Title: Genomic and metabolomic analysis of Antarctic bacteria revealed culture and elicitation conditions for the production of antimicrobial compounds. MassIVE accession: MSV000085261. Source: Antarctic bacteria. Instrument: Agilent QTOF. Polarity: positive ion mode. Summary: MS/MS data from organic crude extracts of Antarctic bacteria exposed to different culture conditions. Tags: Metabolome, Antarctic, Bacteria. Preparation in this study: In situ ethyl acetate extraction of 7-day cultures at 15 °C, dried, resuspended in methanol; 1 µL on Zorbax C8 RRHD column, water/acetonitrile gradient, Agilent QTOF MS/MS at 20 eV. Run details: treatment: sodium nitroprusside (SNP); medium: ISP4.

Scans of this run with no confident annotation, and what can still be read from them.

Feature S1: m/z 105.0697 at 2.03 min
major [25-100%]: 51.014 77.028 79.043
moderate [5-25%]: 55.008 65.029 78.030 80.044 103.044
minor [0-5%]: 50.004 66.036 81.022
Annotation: Tentative composition C8H9+. A better scan would help confirm this. Much of the strong signal is not assigned to this ion.

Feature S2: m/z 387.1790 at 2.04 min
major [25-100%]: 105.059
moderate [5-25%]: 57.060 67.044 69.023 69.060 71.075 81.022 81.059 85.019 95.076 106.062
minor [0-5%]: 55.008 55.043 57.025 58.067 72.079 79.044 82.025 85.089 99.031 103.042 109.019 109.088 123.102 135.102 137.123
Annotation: Ion formula C22H27O6+; adduct and structure open. A better scan would help confirm this. Much of the strong signal is not assigned to this ion.

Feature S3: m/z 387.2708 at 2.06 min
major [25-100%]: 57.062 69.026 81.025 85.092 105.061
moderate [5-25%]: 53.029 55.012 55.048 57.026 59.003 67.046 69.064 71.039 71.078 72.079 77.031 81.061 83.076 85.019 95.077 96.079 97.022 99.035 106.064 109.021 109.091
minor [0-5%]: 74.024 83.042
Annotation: Tentative composition C21H39O6+. A better scan would help confirm this. Much of the strong signal is not assigned to this ion.
